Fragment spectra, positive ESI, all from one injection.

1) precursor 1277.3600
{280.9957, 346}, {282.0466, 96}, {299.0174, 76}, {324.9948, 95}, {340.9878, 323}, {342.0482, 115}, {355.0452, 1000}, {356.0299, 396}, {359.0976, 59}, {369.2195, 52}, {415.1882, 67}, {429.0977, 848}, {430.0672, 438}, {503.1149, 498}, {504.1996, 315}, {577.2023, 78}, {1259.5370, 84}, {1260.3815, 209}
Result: Likely siloxane background ion. This scan alone may not settle the call. Estimated probability 0.93. Eluted at 26.1 min.

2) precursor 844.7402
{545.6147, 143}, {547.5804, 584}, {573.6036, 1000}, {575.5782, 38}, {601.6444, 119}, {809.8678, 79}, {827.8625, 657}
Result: Best ion formula, uncertain: C53H98NO6+. Eluted at 26.7 min.

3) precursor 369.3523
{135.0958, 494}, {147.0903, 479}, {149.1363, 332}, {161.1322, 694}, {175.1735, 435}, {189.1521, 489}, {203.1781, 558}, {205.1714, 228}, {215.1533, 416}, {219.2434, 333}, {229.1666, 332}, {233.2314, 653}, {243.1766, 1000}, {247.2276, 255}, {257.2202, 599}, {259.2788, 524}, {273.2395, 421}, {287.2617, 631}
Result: Best ion formula, uncertain: C27H45+. This scan alone may not settle the call. Some main peaks are unassigned, so the spectrum may be mixed. Eluted at 25.8 min.

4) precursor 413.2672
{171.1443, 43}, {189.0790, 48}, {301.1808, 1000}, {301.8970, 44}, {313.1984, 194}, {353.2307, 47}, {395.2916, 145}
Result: Ion C24H38NaO4+, likely [M+Na]+ of C24H38O4; structure open. Class: Phenol esters. Estimated probability 0.70. Eluted at 25.4 min.
Peak assignments: 301.1808 C19H25O3+ loss of C5H13NaO

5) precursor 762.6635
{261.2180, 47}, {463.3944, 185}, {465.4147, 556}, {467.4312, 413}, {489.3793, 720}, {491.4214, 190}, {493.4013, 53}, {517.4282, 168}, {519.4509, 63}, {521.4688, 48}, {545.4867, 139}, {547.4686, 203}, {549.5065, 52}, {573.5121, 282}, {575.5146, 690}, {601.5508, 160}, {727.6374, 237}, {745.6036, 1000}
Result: Best ion formula, uncertain: C47H88NO6+. Eluted at 25.6 min.

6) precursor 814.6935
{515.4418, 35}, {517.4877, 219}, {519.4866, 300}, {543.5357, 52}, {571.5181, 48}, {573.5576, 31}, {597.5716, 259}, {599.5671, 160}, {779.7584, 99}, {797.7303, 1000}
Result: Best ion formula, uncertain: C51H92NO6+. This scan alone may not settle the call. Some main peaks are unassigned, so the spectrum may be mixed. Eluted at 25.7 min.

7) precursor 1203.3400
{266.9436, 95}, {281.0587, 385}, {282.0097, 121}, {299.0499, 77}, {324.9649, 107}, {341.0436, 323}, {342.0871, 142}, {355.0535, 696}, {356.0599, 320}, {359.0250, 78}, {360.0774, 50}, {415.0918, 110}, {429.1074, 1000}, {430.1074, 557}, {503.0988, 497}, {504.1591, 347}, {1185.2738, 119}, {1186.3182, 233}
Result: Likely siloxane background ion. This scan alone may not settle the call. Estimated probability 0.93. Eluted at 25.8 min.

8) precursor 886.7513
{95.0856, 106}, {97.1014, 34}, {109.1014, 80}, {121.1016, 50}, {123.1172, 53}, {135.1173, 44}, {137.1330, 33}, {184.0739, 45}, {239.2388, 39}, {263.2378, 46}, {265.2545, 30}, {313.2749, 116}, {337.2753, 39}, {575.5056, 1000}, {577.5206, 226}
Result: Ion C55H100NO7+, likely [M+NH4]+ of C55H96O7; structure open. Class: Glycerolipids. Estimated probability 0.89. Eluted at 26.4 min.
Peak assignments: 95.0856 C7H11+; 109.1014 C8H13+; 121.1016 C9H13+; 123.1172 C9H15+; 135.1173 C10H15+; 263.2378 C18H31O+; 313.2749 C19H37O3+; 575.5056 C37H67O4+; 577.5206 C37H69O4+

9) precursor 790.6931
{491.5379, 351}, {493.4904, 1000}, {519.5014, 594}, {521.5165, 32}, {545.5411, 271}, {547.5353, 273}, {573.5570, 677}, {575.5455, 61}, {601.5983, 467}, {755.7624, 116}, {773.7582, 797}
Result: Ion formula C49H92NO6+; adduct and structure open. This scan alone may not settle the call. Eluted at 26.1 min.

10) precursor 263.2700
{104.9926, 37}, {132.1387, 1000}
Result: Best ion formula, uncertain: C14H35N2O2+. Estimated probability 0.74. Eluted at 25.6 min.
Peak assignments: 132.1387 C7H18NO+ loss of C7H17NO

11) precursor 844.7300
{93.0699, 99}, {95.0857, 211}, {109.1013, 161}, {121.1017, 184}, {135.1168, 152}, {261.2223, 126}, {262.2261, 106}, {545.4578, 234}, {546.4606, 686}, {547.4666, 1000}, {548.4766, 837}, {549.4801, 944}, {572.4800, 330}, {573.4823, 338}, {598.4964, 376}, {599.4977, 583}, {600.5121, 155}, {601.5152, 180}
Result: Best ion formula, uncertain: C53H96NO6+. What was isolated is the M+2 isotope of that ion. Eluted at 26.3 min.

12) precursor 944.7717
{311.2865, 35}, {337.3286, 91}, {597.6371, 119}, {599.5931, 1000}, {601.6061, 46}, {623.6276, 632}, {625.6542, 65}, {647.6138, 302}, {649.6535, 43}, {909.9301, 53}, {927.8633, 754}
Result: Best ion formula, uncertain: C61H102NO6+. This scan alone may not settle the call. Eluted at 26.5 min.

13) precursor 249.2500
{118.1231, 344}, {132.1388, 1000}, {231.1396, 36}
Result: Formula: undetermined. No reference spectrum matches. Eluted at 25.8 min.

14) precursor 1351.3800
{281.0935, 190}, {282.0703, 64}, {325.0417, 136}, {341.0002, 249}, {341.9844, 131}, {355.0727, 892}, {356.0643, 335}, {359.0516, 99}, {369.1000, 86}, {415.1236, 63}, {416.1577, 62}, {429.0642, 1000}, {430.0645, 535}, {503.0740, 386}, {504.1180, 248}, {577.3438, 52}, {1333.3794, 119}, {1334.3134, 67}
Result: Likely siloxane background ion. This scan alone may not settle the call. Estimated probability 0.93. Eluted at 26.4 min.

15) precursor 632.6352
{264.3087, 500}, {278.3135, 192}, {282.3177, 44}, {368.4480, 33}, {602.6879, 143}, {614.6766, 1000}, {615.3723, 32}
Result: Likely inorganic or metal-containing ion. Estimated probability 0.80. Eluted at 25.2 min.

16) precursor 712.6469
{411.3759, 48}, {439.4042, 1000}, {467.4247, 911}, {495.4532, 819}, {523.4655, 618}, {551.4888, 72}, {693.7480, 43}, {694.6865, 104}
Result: Best ion formula, uncertain: C43H86NO6+. Eluted at 26.0 min.

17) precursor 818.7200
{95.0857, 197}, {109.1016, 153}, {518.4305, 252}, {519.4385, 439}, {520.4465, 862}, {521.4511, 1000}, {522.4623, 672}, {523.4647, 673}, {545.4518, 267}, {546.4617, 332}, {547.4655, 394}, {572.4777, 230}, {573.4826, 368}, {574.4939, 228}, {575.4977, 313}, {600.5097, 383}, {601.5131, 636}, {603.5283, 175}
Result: Fragments with one fitting formula: 109.1016 C8H13+, 95.0857 C7H11+. Formula: undetermined. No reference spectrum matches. Eluted at 26.3 min.

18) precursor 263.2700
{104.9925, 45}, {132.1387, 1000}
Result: Best ion formula, uncertain: C14H35N2O2+. Estimated probability 0.74. Eluted at 25.2 min.
Peak assignments: 132.1387 C7H18NO+ loss of C7H17NO

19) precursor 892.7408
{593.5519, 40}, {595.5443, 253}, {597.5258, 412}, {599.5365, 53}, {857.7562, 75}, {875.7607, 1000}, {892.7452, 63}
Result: Best ion formula, uncertain: C57H98NO6+. Some main peaks are unassigned, so the spectrum may be mixed. Eluted at 26.0 min.

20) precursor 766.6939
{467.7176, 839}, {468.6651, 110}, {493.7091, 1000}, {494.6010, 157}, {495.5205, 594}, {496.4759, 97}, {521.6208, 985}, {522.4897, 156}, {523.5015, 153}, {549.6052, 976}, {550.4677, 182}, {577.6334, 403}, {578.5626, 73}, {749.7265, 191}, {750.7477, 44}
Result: Best ion formula, uncertain: C47H92NO6+. This scan alone may not settle the call. Eluted at 26.6 min.

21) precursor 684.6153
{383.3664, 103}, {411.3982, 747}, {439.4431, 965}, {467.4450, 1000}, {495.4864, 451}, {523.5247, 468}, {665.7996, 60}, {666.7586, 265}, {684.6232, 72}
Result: Ion formula C41H82NO6+; adduct and structure open. This scan alone may not settle the call. Some main peaks are unassigned, so the spectrum may be mixed. Eluted at 25.3 min.

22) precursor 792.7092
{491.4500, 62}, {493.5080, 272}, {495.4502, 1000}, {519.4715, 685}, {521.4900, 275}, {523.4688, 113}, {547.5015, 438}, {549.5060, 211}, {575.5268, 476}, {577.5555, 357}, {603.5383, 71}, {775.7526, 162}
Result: Ion formula C49H94NO6+; adduct and structure open. Eluted at 26.8 min.

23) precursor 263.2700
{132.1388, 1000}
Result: Best ion formula, uncertain: C14H35N2O2+. Estimated probability 0.74. Eluted at 26.3 min.
Peak assignments: 132.1388 C7H18NO+ loss of C7H17NO

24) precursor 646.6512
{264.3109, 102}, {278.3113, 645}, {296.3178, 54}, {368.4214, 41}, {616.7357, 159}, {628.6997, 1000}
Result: Likely inorganic or metal-containing ion. Estimated probability 0.80. Eluted at 25.5 min.

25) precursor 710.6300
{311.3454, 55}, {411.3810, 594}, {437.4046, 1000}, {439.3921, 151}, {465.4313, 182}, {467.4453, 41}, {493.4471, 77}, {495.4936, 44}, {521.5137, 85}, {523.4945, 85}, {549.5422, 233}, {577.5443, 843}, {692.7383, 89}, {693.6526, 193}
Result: Ion formula C43H84NO6+; adduct and structure open. This scan alone may not settle the call. Eluted at 25.4 min.

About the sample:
Mass spectrometer: LTQ Velos ETD
Method: LC-MS/MS lipidomics, positive mode
Run type: pooled QC
Title: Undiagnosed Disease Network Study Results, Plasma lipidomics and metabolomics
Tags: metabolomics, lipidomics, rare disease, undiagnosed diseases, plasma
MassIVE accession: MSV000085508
